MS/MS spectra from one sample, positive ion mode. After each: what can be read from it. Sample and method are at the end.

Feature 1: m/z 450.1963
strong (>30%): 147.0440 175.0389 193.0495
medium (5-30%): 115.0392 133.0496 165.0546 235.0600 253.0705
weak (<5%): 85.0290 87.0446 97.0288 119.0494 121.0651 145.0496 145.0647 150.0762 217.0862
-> C19H32NO11+; most likely C19H28O11 as [M+NH4]+. No structure assigned. A better scan would help confirm this. Confidence 0.76. tR 121 s.
Annotated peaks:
- 115.0392 = C5H7O3+
- 133.0496 = C5H9O4+
- 147.0440 = C9H7O2+
- 165.0546 = C9H9O3+
- 175.0389 = C10H7O3+
- 193.0495 = C10H9O4+
- 235.0600 = C12H11O5+
Ranked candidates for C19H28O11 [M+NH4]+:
- CCOC1C=C(CO)C2C(OC3OC(CO)C(O)C(O)C3O)OC=C(C(=O)OC)C12 0.35
- CCOC1C=C(C)C2C(OC3OC(CO)C(O)C(O)C3O)OC=C(C(=O)OC)C12O 0.09
- none of these 0.56

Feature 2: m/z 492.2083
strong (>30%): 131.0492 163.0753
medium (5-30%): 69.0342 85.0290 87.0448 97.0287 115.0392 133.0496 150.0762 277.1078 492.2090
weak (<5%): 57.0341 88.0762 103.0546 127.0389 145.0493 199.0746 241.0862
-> Tentatively COc1cc(C=CCO)ccc1OC1OC(COC2OCC(O)(CO)C2O)C(O)C(O)C1O or a related isomer (C21H30O12, [M+NH4]+). Confidence 0.52. tR 122 s.
Annotated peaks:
- 69.0342 = C4H5O+
- 85.0290 = C4H5O2+
- 87.0448 = C4H7O2+
- 97.0287 = C5H5O2+
- 115.0392 = C5H7O3+
- 131.0492 = C9H7O+
- 133.0496 = C5H9O4+
- 150.0762 = C5H12NO4+
- 163.0753 = C10H11O2+
- 492.2090 = C21H34NO12+ (precursor)
Ranked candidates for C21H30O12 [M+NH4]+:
- COc1cc(C=CCO)ccc1OC1OC(CO)C(O)C(OC2OCC(O)(CO)C2O)C1O 0.06
- COc1cc(C=CCOC2OC(COC3OCC(O)(CO)C3O)C(O)C(O)C2O)ccc1O 0.04
- COc1cc(C=CCO)ccc1OC1OC(COC2OCC(O)(CO)C2O)C(O)C(O)C1O 0.04
- none of these 0.86

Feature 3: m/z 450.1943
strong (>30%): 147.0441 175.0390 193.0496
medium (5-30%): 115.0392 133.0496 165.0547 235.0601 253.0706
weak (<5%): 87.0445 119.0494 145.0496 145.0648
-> Fragments with one fitting formula: 115.0392 C5H7O3+. Tentative formulas, best first: C23H32NO6S+ (100% of fragment height); C26H28NO6+ (100% of fragment height). tR 123 s.

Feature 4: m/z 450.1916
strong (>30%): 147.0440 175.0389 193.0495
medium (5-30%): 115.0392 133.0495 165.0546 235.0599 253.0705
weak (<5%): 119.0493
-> Tentative formulas, best first: C26H28NO6+ (100% of fragment height). Top candidate: [M+H]+ of C26H27NO6. If C26H28NO6+: fragment formulas: 253.0705 C12H13O6+, 235.0599 C12H11O5+, 193.0495 C10H9O4+, 175.0389 C10H7O3+, 165.0546 C9H9O3+, 147.0440 C9H7O2+, 133.0495 C5H9O4+, 115.0392 C5H7O3+. tR 125 s.

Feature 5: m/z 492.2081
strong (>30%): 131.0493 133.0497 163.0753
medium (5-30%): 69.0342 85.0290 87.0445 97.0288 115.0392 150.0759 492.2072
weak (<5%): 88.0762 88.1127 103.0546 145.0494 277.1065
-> Tentatively COc1cc(C=CCO)ccc1OC1OC(COC2OCC(O)(CO)C2O)C(O)C(O)C1O or a related isomer (C21H30O12, [M+NH4]+). Confidence 0.52. tR 126 s.
Annotated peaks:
- 69.0342 = C4H5O+
- 85.0290 = C4H5O2+
- 87.0445 = C4H7O2+
- 97.0288 = C5H5O2+
- 115.0392 = C5H7O3+
- 131.0493 = C9H7O+
- 133.0497 = C5H9O4+
- 150.0759 = C5H12NO4+
- 163.0753 = C10H11O2+
- 492.2072 = C21H34NO12+ (precursor)
Ranked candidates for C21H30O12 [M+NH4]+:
- COc1cc(C=CCO)ccc1OC1OC(CO)C(O)C(OC2OCC(O)(CO)C2O)C1O 0.06
- COc1cc(C=CCOC2OC(COC3OCC(O)(CO)C3O)C(O)C(O)C2O)ccc1O 0.04
- COc1cc(C=CCO)ccc1OC1OC(COC2OCC(O)(CO)C2O)C(O)C(O)C1O 0.04
- none of these 0.86

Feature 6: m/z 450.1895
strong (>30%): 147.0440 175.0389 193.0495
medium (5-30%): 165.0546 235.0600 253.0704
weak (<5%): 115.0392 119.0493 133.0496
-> Tentative formulas, best first: C19H33NO9P+ (100% of fragment height); C24H29NNaO6+ (100% of fragment height). tR 126 s.

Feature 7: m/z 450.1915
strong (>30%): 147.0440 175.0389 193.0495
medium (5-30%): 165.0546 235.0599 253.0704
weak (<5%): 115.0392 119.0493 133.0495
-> Tentative formulas, best first: C26H28NO6+ (100% of fragment height). Top candidate: [M+H]+ of C26H27NO6. If C26H28NO6+: fragment formulas: 253.0704 C12H13O6+, 235.0599 C12H11O5+, 193.0495 C10H9O4+, 175.0389 C10H7O3+, 165.0546 C9H9O3+, 147.0440 C9H7O2+. tR 127 s.

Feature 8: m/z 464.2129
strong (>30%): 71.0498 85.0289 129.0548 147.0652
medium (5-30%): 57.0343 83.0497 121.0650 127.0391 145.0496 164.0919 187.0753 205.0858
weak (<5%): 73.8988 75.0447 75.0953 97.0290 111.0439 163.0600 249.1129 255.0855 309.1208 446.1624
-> Tentatively CC1OC(OCC2OC(OCCc3ccc(O)cc3)C(O)C(O)C2O)C(O)C(O)C1O or a related isomer (C20H30O11, [M+NH4]+). Class: Organooxygen compounds. Confidence 0.51. tR 128 s.
Annotated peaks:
- 57.0343 = C3H5O+
- 71.0498 = C4H7O+
- 75.0447 = C3H7O2+
- 83.0497 = C5H7O+
- 85.0289 = C4H5O2+
- 111.0439 = C6H7O2+
- 121.0650 = C8H9O+
- 127.0391 = C6H7O3+
- 129.0548 = C6H9O3+
- 145.0496 = C6H9O4+
- 147.0652 = C6H11O4+
- 163.0600 = C6H11O5+
- 164.0919 = C6H14NO4+
- 187.0753 = C12H11O2+
- 205.0858 = C12H13O3+
Ranked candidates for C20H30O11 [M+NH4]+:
- crosatoside B, CC1OC(OC2C(OCCc3ccc(O)cc3)OC(CO)C(O)C2O)C(O)C(O)C1O 0.08
- CC1OC(OCC2OC(Oc3ccc(CCO)cc3)C(O)C(O)C2O)C(O)C(O)C1O 0.07
- CC1OC(OCC2OC(OCCc3ccc(O)cc3)C(O)C(O)C2O)C(O)C(O)C1O 0.05
- none of these 0.80

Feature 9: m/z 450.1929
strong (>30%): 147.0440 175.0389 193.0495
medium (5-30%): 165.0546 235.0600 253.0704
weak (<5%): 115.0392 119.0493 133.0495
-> Tentative formulas, best first: C26H28NO6+ (100% of fragment height); C18H32N3O8S+ (100% of fragment height); C21H33NNaO6S+ (100% of fragment height). Top candidate: [M+H]+ of C26H27NO6. If C26H28NO6+: main product ions: 253.0704 C12H13O6+, 235.0600 C12H11O5+, 193.0495 C10H9O4+, 175.0389 C10H7O3+, 165.0546 C9H9O3+, 147.0440 C9H7O2+. tR 128 s.

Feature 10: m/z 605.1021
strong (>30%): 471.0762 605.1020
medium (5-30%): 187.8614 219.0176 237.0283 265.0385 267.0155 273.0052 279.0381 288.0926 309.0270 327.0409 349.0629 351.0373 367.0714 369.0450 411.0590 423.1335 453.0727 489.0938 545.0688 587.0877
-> Unassigned. tR 129 s.

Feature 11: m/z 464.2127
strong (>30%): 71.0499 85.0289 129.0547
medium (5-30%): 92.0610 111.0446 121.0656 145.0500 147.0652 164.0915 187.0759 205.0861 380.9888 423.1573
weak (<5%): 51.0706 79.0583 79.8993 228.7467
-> Tentatively CC1OC(OCC2OC(OCCc3ccc(O)cc3)C(O)C(O)C2O)C(O)C(O)C1O or a related isomer (C20H30O11, [M+NH4]+). Class: Organooxygen compounds. Confidence 0.51. tR 129 s.
Annotated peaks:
- 71.0499 = C4H7O+
- 85.0289 = C4H5O2+
- 111.0446 = C6H7O2+
- 121.0656 = C8H9O+
- 129.0547 = C6H9O3+
- 145.0500 = C6H9O4+
- 147.0652 = C6H11O4+
- 164.0915 = C6H14NO4+
- 187.0759 = C12H11O2+
- 205.0861 = C12H13O3+
Ranked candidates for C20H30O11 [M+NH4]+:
- crosatoside B, CC1OC(OC2C(OCCc3ccc(O)cc3)OC(CO)C(O)C2O)C(O)C(O)C1O 0.08
- CC1OC(OCC2OC(Oc3ccc(CCO)cc3)C(O)C(O)C2O)C(O)C(O)C1O 0.07
- CC1OC(OCC2OC(OCCc3ccc(O)cc3)C(O)C(O)C2O)C(O)C(O)C1O 0.05
- none of these 0.80

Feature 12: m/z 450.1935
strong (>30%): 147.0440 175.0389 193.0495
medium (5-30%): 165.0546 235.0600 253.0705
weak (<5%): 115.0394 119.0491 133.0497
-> Tentative formulas, best first: C26H28NO6+ (100% of fragment height). tR 131 s.

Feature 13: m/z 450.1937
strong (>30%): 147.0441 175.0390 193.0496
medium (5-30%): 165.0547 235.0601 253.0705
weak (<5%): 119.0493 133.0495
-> Tentative formulas, best first: C26H28NO6+ (100% of fragment height). tR 140 s.

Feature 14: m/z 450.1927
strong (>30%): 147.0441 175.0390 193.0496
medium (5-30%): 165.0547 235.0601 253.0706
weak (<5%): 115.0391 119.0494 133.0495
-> Tentative formulas, best first: C26H28NO6+ (100% of fragment height); C18H32N3O8S+ (100% of fragment height). Top candidate: [M+H]+ of C26H27NO6. If C26H28NO6+: main product ions: 253.0706 C12H13O6+, 235.0601 C12H11O5+, 193.0496 C10H9O4+, 175.0390 C10H7O3+, 165.0547 C9H9O3+, 147.0441 C9H7O2+. tR 141 s.

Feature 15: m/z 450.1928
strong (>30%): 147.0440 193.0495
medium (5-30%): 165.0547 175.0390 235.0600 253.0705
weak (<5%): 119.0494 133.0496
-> Tentative formulas, best first: C26H28NO6+ (100% of fragment height); C18H32N3O8S+ (100% of fragment height). Top candidate: [M+H]+ of C26H27NO6. If C26H28NO6+: fragments: 253.0705 C12H13O6+, 235.0600 C12H11O5+, 193.0495 C10H9O4+, 175.0390 C10H7O3+, 165.0547 C9H9O3+, 147.0440 C9H7O2+. tR 142 s.

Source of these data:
Species: Hydnophytum simplex
Acquired on: Orbitrap Fusion
Study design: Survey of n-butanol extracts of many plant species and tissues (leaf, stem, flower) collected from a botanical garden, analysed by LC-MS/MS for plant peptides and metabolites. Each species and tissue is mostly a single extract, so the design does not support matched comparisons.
Material: leaf
Setting: botanical garden, adult live plants
Dataset: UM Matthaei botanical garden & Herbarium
